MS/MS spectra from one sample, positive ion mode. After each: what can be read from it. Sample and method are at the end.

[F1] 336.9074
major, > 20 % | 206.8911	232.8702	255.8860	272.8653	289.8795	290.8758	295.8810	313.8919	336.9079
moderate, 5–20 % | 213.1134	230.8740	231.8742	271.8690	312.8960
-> Reads as inorganic or metal-containing ion. Confidence 0.80. Elutes at 12.1 min.

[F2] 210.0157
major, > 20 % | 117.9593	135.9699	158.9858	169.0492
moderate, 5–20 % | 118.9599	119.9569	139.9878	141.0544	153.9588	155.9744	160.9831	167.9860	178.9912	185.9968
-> Reads as inorganic or metal-containing ion. Confidence 0.80. Elutes at 12.1 min.

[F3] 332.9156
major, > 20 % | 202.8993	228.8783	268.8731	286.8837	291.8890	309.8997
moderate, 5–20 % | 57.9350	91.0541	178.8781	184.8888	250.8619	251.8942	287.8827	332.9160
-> Reads as inorganic or metal-containing ion. Confidence 0.80. Elutes at 12.1 min.

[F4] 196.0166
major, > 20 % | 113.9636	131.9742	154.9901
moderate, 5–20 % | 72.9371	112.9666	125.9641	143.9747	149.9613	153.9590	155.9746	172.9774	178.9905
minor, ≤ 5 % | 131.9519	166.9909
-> Reads as inorganic or metal-containing ion. Confidence 0.80. Elutes at 12.2 min.

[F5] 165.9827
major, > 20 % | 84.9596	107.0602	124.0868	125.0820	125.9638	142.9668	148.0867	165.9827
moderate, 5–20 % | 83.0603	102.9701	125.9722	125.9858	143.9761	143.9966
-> Reads as inorganic or metal-containing ion. Confidence 0.80. Elutes at 12.2 min.

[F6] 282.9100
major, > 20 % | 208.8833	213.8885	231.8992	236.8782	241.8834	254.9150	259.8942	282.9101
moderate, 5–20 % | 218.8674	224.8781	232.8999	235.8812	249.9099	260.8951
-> Reads as inorganic or metal-containing ion. Confidence 0.80. Elutes at 12.2 min.

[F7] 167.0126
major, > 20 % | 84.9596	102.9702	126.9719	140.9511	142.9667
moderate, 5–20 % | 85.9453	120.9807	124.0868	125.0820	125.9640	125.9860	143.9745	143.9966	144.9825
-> Reads as inorganic or metal-containing ion. Confidence 0.80. Elutes at 12.2 min.

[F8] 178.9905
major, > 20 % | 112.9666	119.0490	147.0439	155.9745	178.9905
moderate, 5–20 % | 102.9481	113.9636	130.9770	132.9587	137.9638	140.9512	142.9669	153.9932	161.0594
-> Reads as inorganic or metal-containing ion. Confidence 0.80. Elutes at 12.1 min.

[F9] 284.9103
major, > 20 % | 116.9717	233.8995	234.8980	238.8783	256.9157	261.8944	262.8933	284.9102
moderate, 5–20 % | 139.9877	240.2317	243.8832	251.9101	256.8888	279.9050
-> Reads as inorganic or metal-containing ion. Confidence 0.80. Elutes at 12.1 min.

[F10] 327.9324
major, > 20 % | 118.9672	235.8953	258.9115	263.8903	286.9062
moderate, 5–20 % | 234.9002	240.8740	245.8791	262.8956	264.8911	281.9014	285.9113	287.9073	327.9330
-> Reads as inorganic or metal-containing ion. Confidence 0.80. Elutes at 12.1 min.

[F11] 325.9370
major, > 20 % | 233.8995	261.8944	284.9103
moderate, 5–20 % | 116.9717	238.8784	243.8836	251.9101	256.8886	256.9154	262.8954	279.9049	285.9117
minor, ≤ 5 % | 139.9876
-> Reads as inorganic or metal-containing ion. Confidence 0.80. Elutes at 12.1 min.

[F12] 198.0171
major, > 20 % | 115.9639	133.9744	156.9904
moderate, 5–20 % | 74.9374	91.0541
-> Reads as inorganic or metal-containing ion. Confidence 0.80. Elutes at 12.1 min.

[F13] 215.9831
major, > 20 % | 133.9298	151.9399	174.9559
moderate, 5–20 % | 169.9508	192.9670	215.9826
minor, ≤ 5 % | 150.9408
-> Reads as inorganic or metal-containing ion. Confidence 0.80. Elutes at 12.2 min.

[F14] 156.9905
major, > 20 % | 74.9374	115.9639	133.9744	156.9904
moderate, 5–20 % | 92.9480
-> Reads as inorganic or metal-containing ion. Confidence 0.80. Elutes at 12.1 min.

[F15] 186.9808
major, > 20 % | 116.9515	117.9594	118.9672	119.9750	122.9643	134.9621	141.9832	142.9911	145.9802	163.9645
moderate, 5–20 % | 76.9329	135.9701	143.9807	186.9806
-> Reads as inorganic or metal-containing ion. Confidence 0.80. Elutes at 12.1 min.

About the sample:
Source given for the study: built environment
Mass spectrometer: Q Exactive
Study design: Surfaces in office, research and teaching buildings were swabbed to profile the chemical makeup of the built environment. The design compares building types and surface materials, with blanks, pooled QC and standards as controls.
Run details: surface location: floor_addIfOfficeOrLab; method: C18 positive ESI Q Exactive Plus; extract: 50% ethanol; setting: office building; material: vinyl surface swab
Dataset: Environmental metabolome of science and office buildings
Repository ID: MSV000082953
